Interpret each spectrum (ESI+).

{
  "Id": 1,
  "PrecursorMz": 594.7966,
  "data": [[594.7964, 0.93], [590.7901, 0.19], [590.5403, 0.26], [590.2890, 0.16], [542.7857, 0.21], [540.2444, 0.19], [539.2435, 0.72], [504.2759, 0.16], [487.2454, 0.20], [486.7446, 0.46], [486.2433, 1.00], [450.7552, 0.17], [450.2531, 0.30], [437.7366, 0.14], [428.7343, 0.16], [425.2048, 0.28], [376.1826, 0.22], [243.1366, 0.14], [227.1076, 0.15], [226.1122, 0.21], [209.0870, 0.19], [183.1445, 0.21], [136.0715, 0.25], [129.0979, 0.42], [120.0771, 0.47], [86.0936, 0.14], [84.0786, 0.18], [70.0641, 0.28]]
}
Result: Small ions: 84.0786 C5H10N+, 70.0641 C4H8N+. Possible markers: 84.0786 (lysine or pipecolate immonium), 70.0641 (proline immonium). RT 3.4 min.

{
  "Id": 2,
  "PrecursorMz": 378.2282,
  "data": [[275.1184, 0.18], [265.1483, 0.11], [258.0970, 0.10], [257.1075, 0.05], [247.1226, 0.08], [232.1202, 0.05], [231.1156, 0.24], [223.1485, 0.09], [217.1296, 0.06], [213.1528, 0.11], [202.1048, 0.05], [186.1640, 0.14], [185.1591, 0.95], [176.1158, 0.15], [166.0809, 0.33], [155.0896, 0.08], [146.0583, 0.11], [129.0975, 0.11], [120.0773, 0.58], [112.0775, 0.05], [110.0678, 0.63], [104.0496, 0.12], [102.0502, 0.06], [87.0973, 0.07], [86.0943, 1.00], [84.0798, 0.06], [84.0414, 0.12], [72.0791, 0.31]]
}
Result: Small ions: 86.0943 C5H12N+, 84.0798 C5H10N+, 72.0791 C4H10N+. Possible markers: 86.0943 (leucine or isoleucine immonium). RT 3.5 min.

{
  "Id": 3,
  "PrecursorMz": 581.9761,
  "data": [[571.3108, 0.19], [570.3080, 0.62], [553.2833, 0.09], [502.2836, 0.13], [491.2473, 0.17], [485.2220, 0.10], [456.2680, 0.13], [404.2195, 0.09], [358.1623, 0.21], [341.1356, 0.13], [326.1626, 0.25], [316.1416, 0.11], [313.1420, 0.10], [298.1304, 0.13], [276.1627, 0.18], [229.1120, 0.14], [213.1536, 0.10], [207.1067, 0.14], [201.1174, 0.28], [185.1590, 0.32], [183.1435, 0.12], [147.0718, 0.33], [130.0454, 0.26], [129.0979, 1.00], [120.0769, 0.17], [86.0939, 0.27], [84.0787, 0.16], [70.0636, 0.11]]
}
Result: Small ions: 86.0939 C5H12N+, 84.0787 C5H10N+, 70.0636 C4H8N+. Possible markers: 86.0939 (leucine or isoleucine immonium), 84.0787 (lysine or pipecolate immonium). RT 3.5 min.

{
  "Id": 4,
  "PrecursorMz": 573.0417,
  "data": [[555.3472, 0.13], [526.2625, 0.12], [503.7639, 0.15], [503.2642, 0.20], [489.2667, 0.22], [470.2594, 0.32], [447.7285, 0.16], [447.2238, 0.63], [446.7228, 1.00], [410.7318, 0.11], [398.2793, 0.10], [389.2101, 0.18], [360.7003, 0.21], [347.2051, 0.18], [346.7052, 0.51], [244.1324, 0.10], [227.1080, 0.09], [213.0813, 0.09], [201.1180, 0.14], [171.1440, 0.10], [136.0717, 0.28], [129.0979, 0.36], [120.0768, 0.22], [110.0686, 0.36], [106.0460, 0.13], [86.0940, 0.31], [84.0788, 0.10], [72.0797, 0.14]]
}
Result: Small ions: 86.0940 C5H12N+, 84.0788 C5H10N+, 72.0797 C4H10N+. Possible markers: 86.0940 (leucine or isoleucine immonium). RT 3.6 min.

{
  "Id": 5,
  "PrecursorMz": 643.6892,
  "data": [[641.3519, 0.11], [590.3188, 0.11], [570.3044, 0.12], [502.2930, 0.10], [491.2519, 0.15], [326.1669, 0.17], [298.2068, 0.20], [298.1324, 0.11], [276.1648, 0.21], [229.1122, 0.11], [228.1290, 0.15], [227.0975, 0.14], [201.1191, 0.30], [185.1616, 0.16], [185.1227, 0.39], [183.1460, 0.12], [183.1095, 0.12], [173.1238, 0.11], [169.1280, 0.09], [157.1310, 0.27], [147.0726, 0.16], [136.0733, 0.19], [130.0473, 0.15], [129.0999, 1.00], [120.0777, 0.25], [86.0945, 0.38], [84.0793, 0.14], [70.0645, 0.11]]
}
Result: Small ions: 86.0945 C5H12N+, 84.0793 C5H10N+, 70.0645 C4H8N+. Possible markers: 86.0945 (leucine or isoleucine immonium). RT 3.8 min.

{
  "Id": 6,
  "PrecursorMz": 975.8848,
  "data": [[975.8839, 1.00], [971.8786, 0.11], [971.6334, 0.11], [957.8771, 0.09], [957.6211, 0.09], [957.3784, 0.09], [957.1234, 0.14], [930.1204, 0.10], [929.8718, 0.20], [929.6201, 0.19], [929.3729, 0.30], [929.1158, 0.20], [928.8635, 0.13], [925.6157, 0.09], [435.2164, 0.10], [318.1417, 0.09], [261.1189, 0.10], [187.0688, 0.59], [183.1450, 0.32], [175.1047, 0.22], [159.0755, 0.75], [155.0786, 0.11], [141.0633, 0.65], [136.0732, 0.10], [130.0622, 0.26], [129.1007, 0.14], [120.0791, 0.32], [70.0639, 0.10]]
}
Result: Losses from the precursor: H2O to 957.8771, CH2O2 to 929.8718. Small ions: 70.0639 C4H8N+. RT 3.8 min.

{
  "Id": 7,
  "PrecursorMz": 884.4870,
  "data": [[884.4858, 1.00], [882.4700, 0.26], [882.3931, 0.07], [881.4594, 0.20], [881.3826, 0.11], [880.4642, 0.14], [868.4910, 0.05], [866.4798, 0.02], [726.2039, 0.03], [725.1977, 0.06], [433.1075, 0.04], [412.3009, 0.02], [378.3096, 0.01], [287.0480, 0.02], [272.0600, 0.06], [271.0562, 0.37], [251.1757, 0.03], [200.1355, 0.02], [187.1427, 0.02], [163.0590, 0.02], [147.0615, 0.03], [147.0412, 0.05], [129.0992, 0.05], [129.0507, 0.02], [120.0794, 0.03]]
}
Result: The ion is C45H74NO16+. This scan alone may not settle the call. RT 3.9 min.

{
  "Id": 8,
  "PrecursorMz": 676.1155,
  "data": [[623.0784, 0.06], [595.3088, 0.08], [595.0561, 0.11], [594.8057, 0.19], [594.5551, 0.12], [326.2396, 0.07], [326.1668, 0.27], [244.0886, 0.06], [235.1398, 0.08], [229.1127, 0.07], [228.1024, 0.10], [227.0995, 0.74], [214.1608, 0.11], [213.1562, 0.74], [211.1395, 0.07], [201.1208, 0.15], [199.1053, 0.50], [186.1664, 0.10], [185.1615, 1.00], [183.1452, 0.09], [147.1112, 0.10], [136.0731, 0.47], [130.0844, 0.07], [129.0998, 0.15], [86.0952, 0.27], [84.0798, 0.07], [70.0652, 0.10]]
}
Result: Small ions: 86.0952 C5H12N+, 84.0798 C5H10N+, 70.0652 C4H8N+. Possible markers: 86.0952 (leucine or isoleucine immonium). RT 3.9 min.

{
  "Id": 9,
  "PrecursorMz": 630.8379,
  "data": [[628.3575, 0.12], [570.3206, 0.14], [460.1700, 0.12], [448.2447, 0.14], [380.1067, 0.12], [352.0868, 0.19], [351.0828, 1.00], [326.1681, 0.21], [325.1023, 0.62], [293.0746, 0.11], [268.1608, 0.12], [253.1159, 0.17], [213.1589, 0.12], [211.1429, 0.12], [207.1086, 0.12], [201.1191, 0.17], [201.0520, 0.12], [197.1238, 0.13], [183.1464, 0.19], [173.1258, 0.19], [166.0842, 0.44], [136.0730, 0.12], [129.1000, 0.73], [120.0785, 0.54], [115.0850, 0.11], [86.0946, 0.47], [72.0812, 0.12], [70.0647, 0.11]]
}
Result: Small ions: 115.0850 C5H11N2O+, 86.0946 C5H12N+, 72.0812 C4H10N+, 70.0647 C4H8N+. Possible markers: 86.0946 (leucine or isoleucine immonium). RT 3.9 min.

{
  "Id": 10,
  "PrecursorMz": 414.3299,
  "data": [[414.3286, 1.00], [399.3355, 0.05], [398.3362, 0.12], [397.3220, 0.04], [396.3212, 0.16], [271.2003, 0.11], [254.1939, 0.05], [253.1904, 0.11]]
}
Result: The ion is C27H44NO2+. This scan alone may not settle the call. RT 4.0 min.

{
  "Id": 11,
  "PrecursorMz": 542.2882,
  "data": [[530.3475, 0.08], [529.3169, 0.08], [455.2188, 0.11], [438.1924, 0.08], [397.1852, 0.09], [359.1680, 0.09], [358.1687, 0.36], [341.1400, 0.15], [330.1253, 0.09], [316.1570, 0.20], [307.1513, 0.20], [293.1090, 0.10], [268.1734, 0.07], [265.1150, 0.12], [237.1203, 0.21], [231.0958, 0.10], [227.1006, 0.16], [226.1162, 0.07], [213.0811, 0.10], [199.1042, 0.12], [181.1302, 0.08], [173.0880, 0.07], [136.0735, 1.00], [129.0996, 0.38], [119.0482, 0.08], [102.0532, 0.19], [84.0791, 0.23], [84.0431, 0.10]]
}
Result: Small ions: 102.0532 C4H8NO2+, 84.0791 C5H10N+. Possible markers: 84.0791 (lysine or pipecolate immonium). RT 4.1 min.

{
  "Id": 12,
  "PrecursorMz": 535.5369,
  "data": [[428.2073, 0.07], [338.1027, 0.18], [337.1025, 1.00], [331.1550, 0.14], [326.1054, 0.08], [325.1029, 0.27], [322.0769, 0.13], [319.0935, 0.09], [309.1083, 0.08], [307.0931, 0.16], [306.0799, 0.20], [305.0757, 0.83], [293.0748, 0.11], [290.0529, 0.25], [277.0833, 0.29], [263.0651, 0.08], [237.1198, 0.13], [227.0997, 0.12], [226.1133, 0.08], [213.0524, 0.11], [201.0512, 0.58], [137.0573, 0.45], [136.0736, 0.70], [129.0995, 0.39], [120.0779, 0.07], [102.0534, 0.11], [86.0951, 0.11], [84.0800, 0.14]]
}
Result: Small ions: 102.0534 C4H8NO2+, 86.0951 C5H12N+, 84.0800 C5H10N+. RT 4.1 min.

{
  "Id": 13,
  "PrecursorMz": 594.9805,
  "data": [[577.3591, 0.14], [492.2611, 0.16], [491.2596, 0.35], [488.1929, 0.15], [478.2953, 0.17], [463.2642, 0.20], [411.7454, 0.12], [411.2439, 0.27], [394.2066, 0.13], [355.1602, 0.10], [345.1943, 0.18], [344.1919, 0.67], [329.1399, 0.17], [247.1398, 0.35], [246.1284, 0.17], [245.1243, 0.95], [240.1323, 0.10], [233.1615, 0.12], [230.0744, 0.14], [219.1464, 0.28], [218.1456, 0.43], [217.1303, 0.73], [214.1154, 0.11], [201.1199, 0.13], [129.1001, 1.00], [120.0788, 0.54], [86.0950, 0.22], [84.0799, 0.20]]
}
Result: Small ions: 86.0950 C5H12N+, 84.0799 C5H10N+. Possible markers: 86.0950 (leucine or isoleucine immonium), 84.0799 (lysine or pipecolate immonium). RT 4.2 min.

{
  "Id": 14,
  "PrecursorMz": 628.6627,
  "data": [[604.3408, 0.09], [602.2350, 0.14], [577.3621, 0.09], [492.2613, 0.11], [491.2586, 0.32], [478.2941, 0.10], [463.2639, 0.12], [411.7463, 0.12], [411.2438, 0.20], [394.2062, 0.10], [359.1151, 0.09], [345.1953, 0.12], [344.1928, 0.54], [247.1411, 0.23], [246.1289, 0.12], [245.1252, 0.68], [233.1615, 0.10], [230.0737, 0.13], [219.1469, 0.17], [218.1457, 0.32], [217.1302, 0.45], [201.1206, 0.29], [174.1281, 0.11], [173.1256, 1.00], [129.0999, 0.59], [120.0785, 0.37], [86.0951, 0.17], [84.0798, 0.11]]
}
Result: Small ions: 86.0951 C5H12N+, 84.0798 C5H10N+. Possible markers: 86.0951 (leucine or isoleucine immonium). RT 4.2 min.

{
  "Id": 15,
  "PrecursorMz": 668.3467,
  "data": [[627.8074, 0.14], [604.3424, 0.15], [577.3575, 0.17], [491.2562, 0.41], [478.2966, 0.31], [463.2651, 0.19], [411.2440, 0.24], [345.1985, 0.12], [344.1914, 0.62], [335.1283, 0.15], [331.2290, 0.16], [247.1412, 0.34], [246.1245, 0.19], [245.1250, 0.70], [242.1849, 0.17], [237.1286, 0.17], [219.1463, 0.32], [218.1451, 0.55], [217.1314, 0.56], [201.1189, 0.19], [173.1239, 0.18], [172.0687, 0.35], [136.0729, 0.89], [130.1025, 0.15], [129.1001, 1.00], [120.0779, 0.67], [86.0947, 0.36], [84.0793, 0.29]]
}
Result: Small ions: 86.0947 C5H12N+, 84.0793 C5H10N+. Possible markers: 86.0947 (leucine or isoleucine immonium), 84.0793 (lysine or pipecolate immonium). RT 4.3 min.

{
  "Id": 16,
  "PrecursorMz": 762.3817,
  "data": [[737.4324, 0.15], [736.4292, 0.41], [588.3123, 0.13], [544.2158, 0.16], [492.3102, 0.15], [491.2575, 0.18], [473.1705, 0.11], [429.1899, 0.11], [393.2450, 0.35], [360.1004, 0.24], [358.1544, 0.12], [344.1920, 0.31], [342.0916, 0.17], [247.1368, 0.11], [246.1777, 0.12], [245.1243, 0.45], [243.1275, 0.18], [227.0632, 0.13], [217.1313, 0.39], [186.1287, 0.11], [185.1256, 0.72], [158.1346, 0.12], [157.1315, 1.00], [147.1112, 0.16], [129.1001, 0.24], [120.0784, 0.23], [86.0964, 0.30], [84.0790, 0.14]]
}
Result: Small ions: 86.0964 C5H12N+, 84.0790 C5H10N+. Possible markers: 86.0964 (leucine or isoleucine immonium). RT 4.3 min.

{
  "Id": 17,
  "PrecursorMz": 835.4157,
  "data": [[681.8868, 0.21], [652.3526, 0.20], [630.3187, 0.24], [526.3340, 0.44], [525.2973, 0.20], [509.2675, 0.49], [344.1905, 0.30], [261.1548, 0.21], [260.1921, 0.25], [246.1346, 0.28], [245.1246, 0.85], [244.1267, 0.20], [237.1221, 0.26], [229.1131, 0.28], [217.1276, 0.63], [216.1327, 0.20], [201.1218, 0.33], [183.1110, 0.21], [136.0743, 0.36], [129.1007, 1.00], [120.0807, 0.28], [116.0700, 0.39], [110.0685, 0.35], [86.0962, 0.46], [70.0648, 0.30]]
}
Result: Small ions: 116.0700 C5H10NO2+, 86.0962 C5H12N+, 70.0648 C4H8N+. Possible markers: 86.0962 (leucine or isoleucine immonium), 70.0648 (proline immonium). RT 4.4 min.

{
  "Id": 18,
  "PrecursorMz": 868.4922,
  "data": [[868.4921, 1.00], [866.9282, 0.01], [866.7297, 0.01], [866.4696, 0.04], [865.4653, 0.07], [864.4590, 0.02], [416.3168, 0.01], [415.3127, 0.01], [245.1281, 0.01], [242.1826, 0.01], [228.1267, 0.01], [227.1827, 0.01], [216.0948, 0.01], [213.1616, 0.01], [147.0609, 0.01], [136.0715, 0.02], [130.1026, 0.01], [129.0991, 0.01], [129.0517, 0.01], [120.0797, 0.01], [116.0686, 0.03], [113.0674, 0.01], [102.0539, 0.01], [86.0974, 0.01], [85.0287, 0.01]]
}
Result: Small ions: 116.0686 C5H10NO2+, 102.0539 C4H8NO2+, 86.0974 C5H12N+, 85.0287 C4H5O2+. RT 4.5 min.

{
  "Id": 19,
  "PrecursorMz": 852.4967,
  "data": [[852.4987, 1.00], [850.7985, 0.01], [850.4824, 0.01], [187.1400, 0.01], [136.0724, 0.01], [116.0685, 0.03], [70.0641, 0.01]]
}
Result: Small ions: 116.0685 C5H10NO2+, 70.0641 C4H8N+. Possible markers: 70.0641 (proline immonium). RT 4.6 min.

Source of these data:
Species: Solanum tuberosum
MS platform: maXis
Preparation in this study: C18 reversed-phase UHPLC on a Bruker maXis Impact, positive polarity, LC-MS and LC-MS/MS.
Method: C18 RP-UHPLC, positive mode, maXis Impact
Project: Food potato 2018
